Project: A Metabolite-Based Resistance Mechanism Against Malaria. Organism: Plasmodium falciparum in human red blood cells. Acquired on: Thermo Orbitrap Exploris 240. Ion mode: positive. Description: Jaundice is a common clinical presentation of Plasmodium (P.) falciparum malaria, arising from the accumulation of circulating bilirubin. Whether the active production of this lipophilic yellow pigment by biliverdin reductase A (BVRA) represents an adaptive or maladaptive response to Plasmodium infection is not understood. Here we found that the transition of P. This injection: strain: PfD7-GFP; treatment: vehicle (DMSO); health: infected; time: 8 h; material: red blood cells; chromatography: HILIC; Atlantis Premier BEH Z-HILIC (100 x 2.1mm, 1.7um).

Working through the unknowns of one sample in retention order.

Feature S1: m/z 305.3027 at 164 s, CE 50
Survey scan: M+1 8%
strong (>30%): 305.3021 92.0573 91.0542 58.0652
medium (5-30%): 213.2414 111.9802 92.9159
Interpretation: Benzododecinium, CCCCCCCCCCCC[N+](C)(C)Cc1ccccc1 or a close isomer (C21H38N, [M]+). Likely class: Benzene and substituted derivatives. What was isolated is the M+1 isotope of that ion.

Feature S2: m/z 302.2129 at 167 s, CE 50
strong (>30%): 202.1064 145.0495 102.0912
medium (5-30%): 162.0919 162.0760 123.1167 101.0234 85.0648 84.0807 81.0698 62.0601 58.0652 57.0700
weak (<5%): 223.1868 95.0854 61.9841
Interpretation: By mass alone: 123.1167 C9H15+, 102.0912 C5H12NO+, 101.0234 C4H5O3+, 85.0648 C5H9O+, 84.0807 C5H10N+, 81.0698 C6H9+, 62.0601 C2H8NO+, 58.0652 C3H8N+, 57.0700 C4H9+. Possible markers: 84.0807 (lysine or pipecolate immonium). The spectrum may be mixed.

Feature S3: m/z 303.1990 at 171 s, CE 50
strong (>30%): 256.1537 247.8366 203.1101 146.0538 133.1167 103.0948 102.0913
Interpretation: Composition C15H28NO5+; not identified further. What was isolated is the M+1 isotope of that ion.
